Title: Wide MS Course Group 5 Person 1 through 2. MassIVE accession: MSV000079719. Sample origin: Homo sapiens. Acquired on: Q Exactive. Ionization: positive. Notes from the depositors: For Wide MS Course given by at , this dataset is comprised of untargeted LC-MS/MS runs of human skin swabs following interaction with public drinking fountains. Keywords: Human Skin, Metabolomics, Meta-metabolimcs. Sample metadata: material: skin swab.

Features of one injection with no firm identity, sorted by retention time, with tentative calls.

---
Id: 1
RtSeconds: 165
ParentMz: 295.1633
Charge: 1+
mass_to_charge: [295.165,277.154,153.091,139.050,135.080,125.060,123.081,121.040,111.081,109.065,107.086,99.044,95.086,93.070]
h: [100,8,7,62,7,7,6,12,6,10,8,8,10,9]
label: ["precursor","C15H21N2O3+ (loss of H2O)","C9H13O2+ (loss of C6H10N2O2)","C6H7N2O2+ (loss of C9H16O2)","C9H11O+ (loss of C6H12N2O3)","C7H9O2+ (loss of C8H14N2O2)",null,"C6H5N2O+ (loss of C9H18O3)","C7H11O+ (loss of C8H12N2O3)","C7H9O+ (loss of C8H14N2O3)","C8H11+ (loss of C7H12N2O4)","C5H7O2+ (loss of C10H16N2O2)","C7H11+","C7H9+"]
Assignment: Ion formula probably C15H23N2O4+.

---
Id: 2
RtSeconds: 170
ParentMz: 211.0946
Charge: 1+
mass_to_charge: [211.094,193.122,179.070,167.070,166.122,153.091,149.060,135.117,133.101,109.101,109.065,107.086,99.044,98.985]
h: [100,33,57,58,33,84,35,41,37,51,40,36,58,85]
label: ["precursor",null,null,null,null,"C9H13O2+ (loss of H3NaO2)",null,null,null,"C8H13+ (loss of CH3NaO4)","C7H9O+ (loss of C2H7NaO3)","C8H11+ (loss of CH5NaO4)","C5H7O2+ (loss of C4H9NaO2)",null]
Assignment: Likely formula C9H16O4 ([M+Na]+, ion C9H16NaO4+). Class: Fatty Acyls. This ion alone may not settle the call.

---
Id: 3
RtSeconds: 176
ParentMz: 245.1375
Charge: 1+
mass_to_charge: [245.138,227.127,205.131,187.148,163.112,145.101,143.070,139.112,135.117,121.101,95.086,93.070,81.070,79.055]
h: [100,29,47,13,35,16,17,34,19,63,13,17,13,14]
label: ["precursor","C12H19O4+ (loss of H2O)",null,null,"C11H15O+ (loss of CH6O4)","C11H13+ (loss of CH8O5)","C7H11O3+ (loss of C5H10O2)","C9H15O+ (loss of C3H6O4)","C10H15+ (loss of C2H6O5)","C9H13+ (loss of C3H8O5)","C7H11+ (loss of C5H10O5)","C7H9+ (loss of C5H12O5)","C6H9+ (loss of C6H12O5)","C6H7+ (loss of C6H14O5)"]
Assignment: Likely formula C12H20O5 ([M+H]+, ion C12H21O5+).

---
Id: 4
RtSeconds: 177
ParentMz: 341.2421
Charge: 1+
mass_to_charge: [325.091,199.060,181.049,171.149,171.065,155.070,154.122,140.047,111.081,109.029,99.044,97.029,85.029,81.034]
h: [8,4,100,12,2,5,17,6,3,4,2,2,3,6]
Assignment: Fragments with one fitting formula: 154.122 C9H16NO+, 81.034 C5H5O+. No formula scored well. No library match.

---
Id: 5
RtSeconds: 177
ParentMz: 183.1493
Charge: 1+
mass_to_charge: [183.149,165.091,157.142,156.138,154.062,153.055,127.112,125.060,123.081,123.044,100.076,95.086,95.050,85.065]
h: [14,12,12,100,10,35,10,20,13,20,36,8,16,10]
label: ["precursor",null,null,"C9H18NO+ (loss of HCN)",null,null,"C8H15O+ (loss of C2H4N2)",null,null,null,"C5H10NO+ (loss of C5H9N)","C7H11+ (loss of C3H8N2O)","C6H7O+ (loss of C4H12N2)","C5H9O+ (loss of C5H10N2)"]
Assignment: Likely formula C10H18N2O ([M+H]+, ion C10H19N2O+).

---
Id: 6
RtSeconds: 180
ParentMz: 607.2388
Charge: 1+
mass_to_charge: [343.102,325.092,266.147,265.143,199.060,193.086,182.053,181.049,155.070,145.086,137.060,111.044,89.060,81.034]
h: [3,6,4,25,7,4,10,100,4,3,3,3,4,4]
label: [null,"C15H17O8+",null,"C15H21O4+","C9H11O5+","C11H13O3+",null,"C9H9O4+",null,null,null,null,"C4H9O2+",null]
Assignment: Likely formula C30H38O13 ([M+H]+, ion C30H39O13+).

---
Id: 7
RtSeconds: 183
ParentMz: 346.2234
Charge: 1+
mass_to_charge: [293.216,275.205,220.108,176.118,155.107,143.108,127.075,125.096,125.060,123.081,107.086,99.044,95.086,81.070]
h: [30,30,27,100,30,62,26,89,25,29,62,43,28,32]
label: [null,null,null,null,"C9H15O2+ (loss of C8H17NO4)",null,"C7H11O2+","C8H13O+","C7H9O2+",null,"C8H11+","C5H7O2+","C7H11+","C6H9+"]
Assignment: Ion formula probably C17H32NO6+.

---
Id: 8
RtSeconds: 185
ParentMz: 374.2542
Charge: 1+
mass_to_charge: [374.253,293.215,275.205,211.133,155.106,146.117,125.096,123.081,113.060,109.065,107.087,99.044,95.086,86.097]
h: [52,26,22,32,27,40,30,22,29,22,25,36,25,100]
label: ["precursor",null,null,"C12H19O3+ (loss of C7H17NO3)","C9H15O2+",null,"C8H13O+",null,"C6H9O2+","C7H9O+",null,"C5H7O2+","C7H11+",null]
Assignment: Composition C19H36NO6+; not identified further. This scan alone may not settle the call.

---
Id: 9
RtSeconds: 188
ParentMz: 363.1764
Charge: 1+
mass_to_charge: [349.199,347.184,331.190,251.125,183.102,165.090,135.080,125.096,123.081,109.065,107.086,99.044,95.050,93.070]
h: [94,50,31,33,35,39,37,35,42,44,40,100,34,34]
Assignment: Fragments with one fitting formula: 135.080 C9H11O+, 125.096 C8H13O+, 109.065 C7H9O+, 107.086 C8H11+, 99.044 C5H7O2+, 95.050 C6H7O+, 93.070 C7H9+. No formula scored well. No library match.

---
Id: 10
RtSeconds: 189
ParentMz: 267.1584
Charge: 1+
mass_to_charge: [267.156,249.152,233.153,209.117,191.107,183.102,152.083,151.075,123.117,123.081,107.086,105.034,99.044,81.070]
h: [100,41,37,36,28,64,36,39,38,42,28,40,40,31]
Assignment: Fragments with one fitting formula: 123.117 C9H15+, 107.086 C8H11+, 99.044 C5H7O2+, 81.070 C6H9+. No formula scored well. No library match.

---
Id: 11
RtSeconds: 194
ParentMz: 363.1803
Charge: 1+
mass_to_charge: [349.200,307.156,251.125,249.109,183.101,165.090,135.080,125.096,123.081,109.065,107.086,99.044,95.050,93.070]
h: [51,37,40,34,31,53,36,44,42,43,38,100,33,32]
label: [null,null,null,null,"C10H15O3+ (loss of C10H12O3)",null,"C9H11O+","C8H13O+",null,"C7H9O+","C8H11+","C5H7O2+","C6H7O+","C7H9+"]
Assignment: Ion formula probably C20H27O6+.

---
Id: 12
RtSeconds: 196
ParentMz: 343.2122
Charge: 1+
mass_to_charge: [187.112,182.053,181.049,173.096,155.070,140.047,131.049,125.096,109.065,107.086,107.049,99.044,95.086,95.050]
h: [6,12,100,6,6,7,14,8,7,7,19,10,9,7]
label: ["C13H15O+ (loss of C5H16O5)",null,"C9H9O4+ (loss of C9H22O2)","C12H13O+ (loss of C6H18O5)","C8H11O3+ (loss of C10H20O3)",null,"C9H7O+","C8H13O+","C7H9O+","C8H11+","C7H7O+","C5H7O2+","C7H11+","C6H7O+"]
Assignment: Ion formula probably C18H31O6+. This ion alone may not settle the call.

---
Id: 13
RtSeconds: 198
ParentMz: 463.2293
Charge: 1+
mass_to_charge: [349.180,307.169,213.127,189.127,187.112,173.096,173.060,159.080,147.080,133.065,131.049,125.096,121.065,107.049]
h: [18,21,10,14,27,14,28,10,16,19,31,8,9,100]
label: ["C23H25O3+ (loss of C2H10O5)",null,"C15H17O+","C13H17O+","C13H15O+","C12H13O+","C11H9O2+","C11H11O+","C10H11O+","C9H9O+","C9H7O+","C8H13O+","C8H9O+","C7H7O+"]
Assignment: [M+H]+ of C25H34O8; a weak lead is OCC1OC(OC(CCCCc2ccc(O)cc2)CCc2ccc(O)cc2)C(O)C(O)C1O or something close to it.

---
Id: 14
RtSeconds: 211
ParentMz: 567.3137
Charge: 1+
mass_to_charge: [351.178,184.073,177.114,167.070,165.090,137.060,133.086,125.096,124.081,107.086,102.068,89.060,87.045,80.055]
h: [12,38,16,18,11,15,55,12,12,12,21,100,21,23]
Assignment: Fragments with one fitting formula: 133.086 C6H13O3+, 125.096 C8H13O+, 107.086 C8H11+, 89.060 C4H9O2+, 87.045 C4H7O2+. Possible markers: 133.086 (polyethylene glycol unit), 89.060 (polyethylene glycol unit). No formula scored well. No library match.

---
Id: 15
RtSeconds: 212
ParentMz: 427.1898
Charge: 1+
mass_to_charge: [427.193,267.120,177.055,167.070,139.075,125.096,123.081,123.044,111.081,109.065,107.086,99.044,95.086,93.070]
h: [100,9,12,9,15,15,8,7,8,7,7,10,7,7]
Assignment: Formula candidates: C20H31N2O6S+, score 0.51. If right, neutral C20H30N2O6S, [M+H]+. Under C20H31N2O6S+: peaks explained: 267.120 C18H19S+, 177.055 C10H9O3+, 167.070 C9H11O3+, 139.075 C8H11O2+, 125.096 C8H13O+, 123.044 C7H7O2+, 111.081 C7H11O+, 109.065 C7H9O+, 107.086 C8H11+, 99.044 C5H7O2+, 95.086 C7H11+, 93.070 C7H9+. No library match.

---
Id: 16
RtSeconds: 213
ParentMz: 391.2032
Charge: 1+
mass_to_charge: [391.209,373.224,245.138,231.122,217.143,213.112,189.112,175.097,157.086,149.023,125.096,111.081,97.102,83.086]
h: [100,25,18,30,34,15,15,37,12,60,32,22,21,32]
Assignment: Fragments with one fitting formula: 157.086 C8H13O3+, 125.096 C8H13O+, 111.081 C7H11O+, 97.102 C7H13+, 83.086 C6H11+. No formula scored well. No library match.

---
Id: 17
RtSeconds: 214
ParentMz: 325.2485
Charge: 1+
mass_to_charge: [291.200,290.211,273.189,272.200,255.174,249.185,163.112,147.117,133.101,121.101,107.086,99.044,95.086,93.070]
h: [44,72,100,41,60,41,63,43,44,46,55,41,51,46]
label: [null,"C18H28NO2+ (loss of H2O + NH3)",null,"C18H26NO+ (loss of 2 H2O + NH3)",null,"C16H25O2+ (loss of C2H8N2O)","C11H15O+ (loss of C7H18N2O2)","C11H15+ (loss of C7H18N2O3)","C10H13+ (loss of C8H20N2O3)","C9H13+","C8H11+","C5H7O2+","C7H11+","C7H9+"]
Assignment: Ion formula probably C18H33N2O3+. This spectrum alone may not be enough to confirm it.

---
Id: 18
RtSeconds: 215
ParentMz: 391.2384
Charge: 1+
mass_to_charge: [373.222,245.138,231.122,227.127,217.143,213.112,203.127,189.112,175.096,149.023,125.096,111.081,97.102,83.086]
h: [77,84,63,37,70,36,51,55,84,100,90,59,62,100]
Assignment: Fragments with one fitting formula: 125.096 C8H13O+, 111.081 C7H11O+, 97.102 C7H13+, 83.086 C6H11+. No formula scored well. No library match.

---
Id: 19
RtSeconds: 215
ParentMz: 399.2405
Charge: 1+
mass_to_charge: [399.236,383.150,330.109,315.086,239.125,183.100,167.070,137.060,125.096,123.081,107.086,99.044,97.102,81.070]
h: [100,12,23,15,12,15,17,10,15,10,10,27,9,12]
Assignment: Fragments with one fitting formula: 125.096 C8H13O+, 107.086 C8H11+, 99.044 C5H7O2+, 97.102 C7H13+, 81.070 C6H9+. No formula scored well. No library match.

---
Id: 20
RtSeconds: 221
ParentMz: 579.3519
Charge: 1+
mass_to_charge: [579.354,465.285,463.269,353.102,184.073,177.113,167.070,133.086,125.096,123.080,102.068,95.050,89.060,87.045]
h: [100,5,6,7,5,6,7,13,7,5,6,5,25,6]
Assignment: Fragments with one fitting formula: 133.086 C6H13O3+, 125.096 C8H13O+, 95.050 C6H7O+, 89.060 C4H9O2+, 87.045 C4H7O2+. Possible markers: 133.086 (polyethylene glycol unit), 89.060 (polyethylene glycol unit). No formula scored well. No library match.

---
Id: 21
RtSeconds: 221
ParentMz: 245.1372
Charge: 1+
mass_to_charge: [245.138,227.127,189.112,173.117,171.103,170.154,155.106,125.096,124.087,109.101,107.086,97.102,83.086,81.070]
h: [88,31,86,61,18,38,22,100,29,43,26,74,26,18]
label: ["precursor","C12H19O4+ (loss of H2O)","C9H17O4+ (loss of C3H4O)","C9H17O3+ (loss of C3H4O2)",null,null,"C9H15O2+ (loss of C3H6O3)","C8H13O+ (loss of C4H8O4)",null,"C8H13+ (loss of C4H8O5)","C8H11+ (loss of C4H10O5)","C7H13+ (loss of C5H8O5)","C6H11+ (loss of C6H10O5)","C6H9+ (loss of C6H12O5)"]
Assignment: Ion formula probably C12H21O5+.

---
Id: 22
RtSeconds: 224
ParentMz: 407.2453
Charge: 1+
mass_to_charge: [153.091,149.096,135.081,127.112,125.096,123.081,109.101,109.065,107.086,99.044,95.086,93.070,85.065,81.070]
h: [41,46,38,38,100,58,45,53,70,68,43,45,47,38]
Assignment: Fragments with one fitting formula: 149.096 C10H13O+, 135.081 C9H11O+, 127.112 C8H15O+, 125.096 C8H13O+, 109.101 C8H13+, 109.065 C7H9O+, 107.086 C8H11+, 99.044 C5H7O2+, 95.086 C7H11+, 93.070 C7H9+, 85.065 C5H9O+, 81.070 C6H9+. No formula scored well. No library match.

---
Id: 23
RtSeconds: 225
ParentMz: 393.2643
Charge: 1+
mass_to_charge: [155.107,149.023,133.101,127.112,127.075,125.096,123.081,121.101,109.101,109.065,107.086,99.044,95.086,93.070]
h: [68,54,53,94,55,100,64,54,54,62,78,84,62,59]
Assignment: Formula candidates: C23H37O5+, score 0.75. Under C23H37O5+: peaks explained: 155.107 C9H15O2+, 149.023 C8H5O3+, 133.101 C10H13+, 127.112 C8H15O+, 127.075 C7H11O2+, 125.096 C8H13O+, 121.101 C9H13+, 109.101 C8H13+, 109.065 C7H9O+, 107.086 C8H11+, 99.044 C5H7O2+, 95.086 C7H11+, 93.070 C7H9+. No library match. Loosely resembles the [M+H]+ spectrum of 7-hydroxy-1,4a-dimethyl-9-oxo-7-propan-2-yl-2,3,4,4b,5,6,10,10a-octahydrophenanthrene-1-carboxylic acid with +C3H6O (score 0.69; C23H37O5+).

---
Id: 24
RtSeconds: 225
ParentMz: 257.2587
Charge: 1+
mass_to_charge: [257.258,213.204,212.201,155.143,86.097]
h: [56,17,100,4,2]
label: ["precursor",null,"C13H26NO+ (loss of C2H7N)",null,null]
Assignment: Likely N-[3-(dimethylamino)propyl]decanamide, CCCCCCCCCC(=O)NCCCN(C)C (C15H32N2O, [M+H]+). Class: Fatty Acyls.
Candidates for C15H32N2O [M+H]+, with the chance of each: N-[3-(dimethylamino)propyl]decanamide, CCCCCCCCCC(=O)NCCCN(C)C: 0.79 | something else: 0.21

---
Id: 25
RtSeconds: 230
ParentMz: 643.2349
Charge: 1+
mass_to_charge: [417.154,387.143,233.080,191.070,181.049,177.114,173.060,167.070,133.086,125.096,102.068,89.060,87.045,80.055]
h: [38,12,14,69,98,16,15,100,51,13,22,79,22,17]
label: ["C22H25O8+","C21H23O7+","C13H13O4+","C11H11O3+","C9H9O4+",null,"C11H9O2+","C9H11O3+","C6H13O3+","C8H13O+",null,"C4H9O2+","C4H7O2+",null]
Assignment: Likely formula C33H38O13 ([M+H]+, ion C33H39O13+).

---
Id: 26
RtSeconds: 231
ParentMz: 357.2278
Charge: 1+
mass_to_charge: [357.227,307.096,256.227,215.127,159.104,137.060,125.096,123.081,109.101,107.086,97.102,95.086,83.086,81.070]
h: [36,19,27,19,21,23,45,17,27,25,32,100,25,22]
label: ["precursor",null,null,"C11H19O4+ (loss of C8H14O2)",null,"C8H9O2+","C8H13O+",null,"C8H13+","C8H11+","C7H13+","C7H11+","C6H11+","C6H9+"]
Assignment: Likely formula C19H32O6 ([M+H]+, ion C19H33O6+). This scan alone may not settle the call.

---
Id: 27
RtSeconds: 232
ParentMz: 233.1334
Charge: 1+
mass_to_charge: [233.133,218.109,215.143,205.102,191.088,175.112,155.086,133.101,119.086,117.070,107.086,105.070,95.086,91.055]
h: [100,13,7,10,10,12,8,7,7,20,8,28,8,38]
label: ["precursor","C17H14+•",null,"C16H13+ (loss of C2H4)",null,null,"C12H11+ (loss of C6H6)","C10H13+ (loss of C8H4)","C9H11+ (loss of C9H6)","C9H9+ (loss of C9H8)","C8H11+ (loss of C10H6)","C8H9+ (loss of C10H8)","C7H11+ (loss of C11H6)","C7H7+ (loss of C11H10)"]
Assignment: Ion formula probably C18H17+. This scan alone may not settle the call.

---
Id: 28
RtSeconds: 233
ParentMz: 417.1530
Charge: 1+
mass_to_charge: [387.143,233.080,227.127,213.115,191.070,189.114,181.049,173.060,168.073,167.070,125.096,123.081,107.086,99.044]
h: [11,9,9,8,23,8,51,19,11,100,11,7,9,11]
label: ["C21H23O7+ (loss of CH2O)","C13H13O4+ (loss of C9H12O4)","C12H19O4+ (loss of C10H6O4)",null,"C11H11O3+",null,"C9H9O4+","C11H9O2+",null,"C9H11O3+","C8H13O+",null,"C8H11+","C5H7O2+"]
Assignment: Tentatively Ciwujiatone, COc1cc(C(=O)C2COC(c3cc(OC)c(O)c(OC)c3)C2CO)cc(OC)c1O (C22H26O9, [M+H-H2O]+). Class: Furanoid lignans.
Candidates for C22H26O9 [M+H-H2O]+, with the chance of each: Ciwujiatone, COc1cc(C(=O)C2COC(c3cc(OC)c(O)c(OC)c3)C2CO)cc(OC)c1O: 0.53 | COc1cc(C2OCC3C2COC3(O)c2cc(OC)c(O)c(OC)c2)cc(OC)c1O (in silico): 0.03 | something else: 0.44

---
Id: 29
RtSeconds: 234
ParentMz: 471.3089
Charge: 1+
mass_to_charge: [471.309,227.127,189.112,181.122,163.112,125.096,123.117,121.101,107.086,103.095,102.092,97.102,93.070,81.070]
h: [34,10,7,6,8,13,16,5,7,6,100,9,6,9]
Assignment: Fragments with one fitting formula: 163.112 C11H15O+, 125.096 C8H13O+, 123.117 C9H15+, 107.086 C8H11+, 102.092 C5H12NO+, 97.102 C7H13+, 93.070 C7H9+, 81.070 C6H9+. No formula scored well. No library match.
